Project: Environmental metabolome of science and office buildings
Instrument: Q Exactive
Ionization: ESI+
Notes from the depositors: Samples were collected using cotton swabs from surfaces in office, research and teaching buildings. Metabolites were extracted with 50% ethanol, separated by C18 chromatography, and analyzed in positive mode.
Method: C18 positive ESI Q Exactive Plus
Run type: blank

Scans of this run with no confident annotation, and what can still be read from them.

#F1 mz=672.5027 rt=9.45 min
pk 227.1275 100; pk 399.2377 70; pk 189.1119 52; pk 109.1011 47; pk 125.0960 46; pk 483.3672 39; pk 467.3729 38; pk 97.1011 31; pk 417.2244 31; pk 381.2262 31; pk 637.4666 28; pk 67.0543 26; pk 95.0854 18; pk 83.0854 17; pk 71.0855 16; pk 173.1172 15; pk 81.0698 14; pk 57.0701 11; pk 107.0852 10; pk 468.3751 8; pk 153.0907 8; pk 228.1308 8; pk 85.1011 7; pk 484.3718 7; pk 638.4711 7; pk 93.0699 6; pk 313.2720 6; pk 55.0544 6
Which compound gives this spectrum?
Best ion formula, uncertain: C37H70NO9+.
Assigned peaks: 55.0544 C4H7+; 57.0701 C4H9+; 67.0543 C5H7+; 71.0855 C5H11+; 81.0698 C6H9+; 83.0854 C6H11+; 85.1011 C6H13+; 93.0699 C7H9+; 95.0854 C7H11+; 97.1011 C7H13+; 107.0852 C8H11+; 109.1011 C8H13+; 153.0907 C9H13O2+; 173.1172 C9H17O3+; 189.1119 C9H17O4+; 227.1275 C12H19O4+; 399.2377 C21H35O7+; 467.3729 C28H51O5+; 483.3672 C28H51O6+; 637.4666 C37H65O8+ (H2O + NH3 lost)

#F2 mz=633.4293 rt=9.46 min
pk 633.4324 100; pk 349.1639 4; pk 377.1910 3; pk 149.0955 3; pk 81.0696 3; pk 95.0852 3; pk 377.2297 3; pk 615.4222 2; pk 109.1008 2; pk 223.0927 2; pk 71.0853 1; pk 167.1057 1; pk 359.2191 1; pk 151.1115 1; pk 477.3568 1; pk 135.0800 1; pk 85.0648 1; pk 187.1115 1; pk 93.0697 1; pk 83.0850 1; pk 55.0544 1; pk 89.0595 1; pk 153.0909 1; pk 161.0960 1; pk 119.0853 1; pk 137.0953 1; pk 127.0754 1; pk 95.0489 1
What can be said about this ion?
Low-mass fragments fit 153.0909 C9H13O2+, 151.1115 C10H15O+, 135.0800 C9H11O+, 127.0754 C7H11O2+, 119.0853 C9H11+, 109.1008 C8H13+, 95.0852 C7H11+, 95.0489 C6H7O+, 93.0697 C7H9+, 89.0595 C4H9O2+, 85.0648 C5H9O+, 83.0850 C6H11+, 81.0696 C6H9+, 71.0853 C5H11+, 55.0544 C4H7+. Possible markers: 89.0595 (polyethylene glycol unit).

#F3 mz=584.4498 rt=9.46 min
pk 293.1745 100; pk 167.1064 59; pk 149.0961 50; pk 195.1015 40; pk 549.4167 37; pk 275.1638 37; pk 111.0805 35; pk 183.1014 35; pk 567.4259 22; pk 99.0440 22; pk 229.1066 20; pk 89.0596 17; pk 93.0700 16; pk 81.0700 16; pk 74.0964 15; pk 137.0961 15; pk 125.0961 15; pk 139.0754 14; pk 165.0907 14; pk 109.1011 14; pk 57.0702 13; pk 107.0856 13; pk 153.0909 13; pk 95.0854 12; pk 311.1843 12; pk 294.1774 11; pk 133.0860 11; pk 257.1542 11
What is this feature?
Best ion formula, uncertain: C33H62NO7+. Confidence 0.58.
Assigned peaks: 57.0702 C4H9+; 74.0964 C4H12N+; 81.0700 C6H9+; 93.0700 C7H9+; 95.0854 C7H11+; 99.0440 C5H7O2+; 107.0856 C8H11+; 109.1011 C8H13+; 111.0805 C7H11O+; 137.0961 C9H13O+; 139.0754 C8H11O2+; 149.0961 C10H13O+; 153.0909 C9H13O2+; 165.0907 C10H13O2+; 167.1064 C10H15O2+; 183.1014 C10H15O3+; 195.1015 C11H15O3+; 229.1066 C11H17O5+; 257.1542 C17H21O2+; 275.1638 C17H23O3+; 293.1745 C17H25O4+; 311.1843 C17H27O5+; 567.4259 C33H59O7+ (NH3 lost)
